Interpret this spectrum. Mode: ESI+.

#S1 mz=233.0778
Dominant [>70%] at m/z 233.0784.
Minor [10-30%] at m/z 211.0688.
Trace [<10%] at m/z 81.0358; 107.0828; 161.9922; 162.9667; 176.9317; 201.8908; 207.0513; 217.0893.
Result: Tentative composition C11H14NaO4+. It comes off at 254 s.

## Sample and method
Sample origin: Homo sapiens
Instrument: maXis impact HD
Material: stool (fecal swab)
Method: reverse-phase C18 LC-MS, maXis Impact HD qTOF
Extract: 90% ethanol-water
Data set: American Gut Phase 1 - Metabolomics
Accession: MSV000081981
